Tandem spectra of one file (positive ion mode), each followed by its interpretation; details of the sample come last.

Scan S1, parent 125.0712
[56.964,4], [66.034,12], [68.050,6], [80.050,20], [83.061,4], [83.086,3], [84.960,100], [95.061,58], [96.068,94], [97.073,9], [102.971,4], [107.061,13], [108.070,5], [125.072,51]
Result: Losses from the precursor: H2O to 107.061, CH2O to 95.061, CH3NO to 80.050. Ion C6H9N2O+, likely [M+H]+ of C6H8N2O; structure open. Observed at 4.7 min.

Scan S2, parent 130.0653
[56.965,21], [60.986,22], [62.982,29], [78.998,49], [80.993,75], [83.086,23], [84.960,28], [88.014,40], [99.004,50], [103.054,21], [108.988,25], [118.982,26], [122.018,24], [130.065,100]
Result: Losses from the precursor: HCN to 103.054. Ion formula probably C9H8N+. A better scan would help confirm this. Some main peaks are unassigned, so the spectrum may be mixed. Observed at 4.7 min.

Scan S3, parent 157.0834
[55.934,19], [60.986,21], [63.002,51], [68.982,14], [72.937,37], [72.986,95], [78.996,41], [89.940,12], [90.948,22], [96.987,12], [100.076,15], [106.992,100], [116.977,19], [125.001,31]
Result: Ion formula probably C6H14NaO3+. The call may need more than this one scan. Some main peaks are unassigned, so the spectrum may be mixed. Observed at 4.8 min.

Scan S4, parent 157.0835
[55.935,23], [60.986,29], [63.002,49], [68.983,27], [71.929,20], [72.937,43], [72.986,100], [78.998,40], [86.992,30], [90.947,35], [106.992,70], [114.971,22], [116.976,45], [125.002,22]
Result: Ion formula probably C6H14NaO3+. The call may need more than this one scan. Some main peaks are unassigned, so the spectrum may be mixed. Observed at 4.8 min.

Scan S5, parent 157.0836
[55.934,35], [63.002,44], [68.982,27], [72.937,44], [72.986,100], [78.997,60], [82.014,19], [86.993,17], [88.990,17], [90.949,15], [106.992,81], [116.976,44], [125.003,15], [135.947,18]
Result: Ion formula probably C6H14NaO3+. The call may need more than this one scan. Some main peaks are unassigned, so the spectrum may be mixed. Observed at 4.8 min.

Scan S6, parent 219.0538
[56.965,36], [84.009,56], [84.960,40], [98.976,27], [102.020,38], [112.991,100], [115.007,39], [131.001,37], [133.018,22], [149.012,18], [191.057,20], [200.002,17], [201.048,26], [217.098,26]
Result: Not annotated. Observed at 4.8 min.

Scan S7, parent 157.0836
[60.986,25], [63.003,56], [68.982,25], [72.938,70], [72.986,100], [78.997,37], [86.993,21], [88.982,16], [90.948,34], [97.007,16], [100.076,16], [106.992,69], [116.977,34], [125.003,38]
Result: Ion formula probably C6H14NaO3+. The call may need more than this one scan. Some main peaks are unassigned, so the spectrum may be mixed. Observed at 4.9 min.

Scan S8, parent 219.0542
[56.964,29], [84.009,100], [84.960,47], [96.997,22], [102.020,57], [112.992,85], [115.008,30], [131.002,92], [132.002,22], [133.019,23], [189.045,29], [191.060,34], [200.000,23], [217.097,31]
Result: Losses from the precursor: CO to 191.060, CH2O to 189.045. Observed at 4.9 min.

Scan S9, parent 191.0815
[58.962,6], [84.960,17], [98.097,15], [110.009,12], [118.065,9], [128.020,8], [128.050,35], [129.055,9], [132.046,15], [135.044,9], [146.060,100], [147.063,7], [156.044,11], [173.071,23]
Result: Losses from the precursor: H2O to 173.071, H2O + NH3 to 156.044, CH3NO to 146.060. Ion C10H11N2O2+, likely [M+H]+ of C10H10N2O2; structure open. Observed at 4.9 min.

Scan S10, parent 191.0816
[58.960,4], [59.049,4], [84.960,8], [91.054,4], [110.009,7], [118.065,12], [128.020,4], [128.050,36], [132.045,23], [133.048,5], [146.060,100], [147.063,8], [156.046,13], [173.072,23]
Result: Losses from the precursor: H2O to 173.072, H2O + NH3 to 156.046, CH3NO to 146.060. Ion C10H11N2O2+, likely [M+H]+ of C10H10N2O2; structure open. Observed at 4.9 min.

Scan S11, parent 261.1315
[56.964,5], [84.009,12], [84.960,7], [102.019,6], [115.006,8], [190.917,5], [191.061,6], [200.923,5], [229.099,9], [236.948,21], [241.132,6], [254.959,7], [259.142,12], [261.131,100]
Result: Ion formula probably C10H22NaO6+. This ion alone may not settle the call. Observed at 4.9 min.

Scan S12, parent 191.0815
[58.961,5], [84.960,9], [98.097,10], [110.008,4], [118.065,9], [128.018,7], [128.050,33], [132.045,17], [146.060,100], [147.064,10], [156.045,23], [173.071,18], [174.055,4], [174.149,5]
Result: Losses from the precursor: H2O to 173.071, H2O + NH3 to 156.045, CH3NO to 146.060. Ion C10H11N2O2+, likely [M+H]+ of C10H10N2O2; structure open. Observed at 4.9 min.

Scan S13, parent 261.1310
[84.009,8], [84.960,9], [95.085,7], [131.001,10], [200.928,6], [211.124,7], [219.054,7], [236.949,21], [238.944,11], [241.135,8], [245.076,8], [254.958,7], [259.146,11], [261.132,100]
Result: Ion formula probably C10H22NaO6+. This ion alone may not settle the call. Observed at 5.0 min.

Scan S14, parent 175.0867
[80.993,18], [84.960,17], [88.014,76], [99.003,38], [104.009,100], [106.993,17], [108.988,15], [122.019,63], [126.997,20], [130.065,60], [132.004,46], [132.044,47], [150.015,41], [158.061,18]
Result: Losses from the precursor: NH3 to 158.061, CH3NO to 130.065. Composition C10H11N2O+; not identified further. Some main peaks are unassigned, so the spectrum may be mixed. Observed at 5.0 min.

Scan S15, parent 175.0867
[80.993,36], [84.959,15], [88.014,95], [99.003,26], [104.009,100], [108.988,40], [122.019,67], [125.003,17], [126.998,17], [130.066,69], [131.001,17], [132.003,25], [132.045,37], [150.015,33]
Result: Losses from the precursor: CH3NO to 130.066. Composition C10H11N2O+; not identified further. Some main peaks are unassigned, so the spectrum may be mixed. Observed at 5.0 min.

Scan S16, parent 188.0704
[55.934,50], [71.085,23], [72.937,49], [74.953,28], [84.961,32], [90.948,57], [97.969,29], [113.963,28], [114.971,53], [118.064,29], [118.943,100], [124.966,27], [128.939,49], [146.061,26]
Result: Losses from the precursor: C2H2O to 146.061. Ion formula probably C11H10NO2+. Some main peaks are unassigned, so the spectrum may be mixed. Observed at 5.1 min.

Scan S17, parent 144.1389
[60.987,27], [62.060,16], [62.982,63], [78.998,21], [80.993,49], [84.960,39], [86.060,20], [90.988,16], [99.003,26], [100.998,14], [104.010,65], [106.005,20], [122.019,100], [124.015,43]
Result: Ion C8H18NO+, likely [M+H]+ of C8H17NO; structure open. Some main peaks are unassigned, so the spectrum may be mixed. Observed at 5.1 min.

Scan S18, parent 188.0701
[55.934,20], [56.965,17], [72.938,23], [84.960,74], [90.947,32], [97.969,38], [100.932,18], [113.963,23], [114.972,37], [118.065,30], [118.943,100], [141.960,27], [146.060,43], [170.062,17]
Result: Losses from the precursor: C2H2O to 146.060. Ion formula probably C11H10NO2+. Some main peaks are unassigned, so the spectrum may be mixed. Observed at 5.1 min.

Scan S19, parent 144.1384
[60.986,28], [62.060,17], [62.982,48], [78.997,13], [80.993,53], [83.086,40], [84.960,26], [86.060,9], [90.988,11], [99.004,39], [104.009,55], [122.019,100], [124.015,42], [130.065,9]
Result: Ion C8H18NO+, likely [M+H]+ of C8H17NO; structure open. Some main peaks are unassigned, so the spectrum may be mixed. Observed at 5.2 min.

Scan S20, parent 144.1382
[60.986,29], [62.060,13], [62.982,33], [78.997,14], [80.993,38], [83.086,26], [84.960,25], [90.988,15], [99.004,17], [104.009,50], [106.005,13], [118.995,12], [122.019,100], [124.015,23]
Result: Ion C8H18NO+, likely [M+H]+ of C8H17NO; structure open. Some main peaks are unassigned, so the spectrum may be mixed. Observed at 5.2 min.

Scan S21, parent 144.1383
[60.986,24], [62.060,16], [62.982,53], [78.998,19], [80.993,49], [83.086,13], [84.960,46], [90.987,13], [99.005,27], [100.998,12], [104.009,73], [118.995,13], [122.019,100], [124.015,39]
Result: Ion C8H18NO+, likely [M+H]+ of C8H17NO; structure open. Some main peaks are unassigned, so the spectrum may be mixed. Observed at 5.2 min.

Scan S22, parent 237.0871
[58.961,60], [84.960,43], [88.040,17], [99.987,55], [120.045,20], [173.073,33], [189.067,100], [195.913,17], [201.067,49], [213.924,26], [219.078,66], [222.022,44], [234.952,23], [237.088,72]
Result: Losses from the precursor: H2O to 219.078, 2 H2O to 201.067, CH2O2 + H2O to 173.073. By mass alone: 88.040 C3H6NO2+. Observed at 5.3 min.

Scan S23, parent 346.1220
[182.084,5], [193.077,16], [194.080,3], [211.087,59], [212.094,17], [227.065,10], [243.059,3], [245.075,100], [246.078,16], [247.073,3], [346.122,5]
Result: Formula candidates: C17H20N3O3S+ (79% of fragment height). Top candidate: [M+H]+ of C17H19N3O3S. Observed at 5.4 min.

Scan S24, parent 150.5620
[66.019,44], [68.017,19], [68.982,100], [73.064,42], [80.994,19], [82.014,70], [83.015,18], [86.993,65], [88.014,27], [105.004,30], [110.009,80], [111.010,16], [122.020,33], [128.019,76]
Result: Unknown. Observed at 5.4 min.

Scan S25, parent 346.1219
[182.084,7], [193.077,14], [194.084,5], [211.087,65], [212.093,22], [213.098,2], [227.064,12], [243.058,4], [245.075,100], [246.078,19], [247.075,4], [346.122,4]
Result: Formula candidates: C17H20N3O3S+ (84% of fragment height). Top candidate: [M+H]+ of C17H19N3O3S. Observed at 5.4 min.

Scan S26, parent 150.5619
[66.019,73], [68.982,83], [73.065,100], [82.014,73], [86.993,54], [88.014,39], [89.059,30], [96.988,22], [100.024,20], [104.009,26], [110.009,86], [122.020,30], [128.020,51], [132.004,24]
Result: No annotation. Observed at 5.4 min.

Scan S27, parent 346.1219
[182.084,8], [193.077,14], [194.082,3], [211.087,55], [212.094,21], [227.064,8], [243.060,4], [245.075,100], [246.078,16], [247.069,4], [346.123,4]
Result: Formula candidates: C17H20N3O3S+ (79% of fragment height). Top candidate: [M+H]+ of C17H19N3O3S. Observed at 5.4 min.

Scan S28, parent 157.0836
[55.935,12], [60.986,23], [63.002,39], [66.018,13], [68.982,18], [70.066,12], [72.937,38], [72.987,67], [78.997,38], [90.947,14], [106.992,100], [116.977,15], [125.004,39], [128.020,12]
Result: Not annotated. Observed at 5.5 min.

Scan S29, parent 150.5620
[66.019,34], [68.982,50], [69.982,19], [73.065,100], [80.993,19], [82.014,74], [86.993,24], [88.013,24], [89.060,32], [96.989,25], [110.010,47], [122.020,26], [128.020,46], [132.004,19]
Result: Not annotated. Observed at 5.5 min.

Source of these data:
Sample origin: Pseudomonas protegens
Acquired on: maXis
Study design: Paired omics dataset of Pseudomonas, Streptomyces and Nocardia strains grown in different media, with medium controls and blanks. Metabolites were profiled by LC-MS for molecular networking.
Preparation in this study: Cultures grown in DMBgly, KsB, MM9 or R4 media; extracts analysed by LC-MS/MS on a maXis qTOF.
Strain: Pf5
Medium: DMBgly
Dataset: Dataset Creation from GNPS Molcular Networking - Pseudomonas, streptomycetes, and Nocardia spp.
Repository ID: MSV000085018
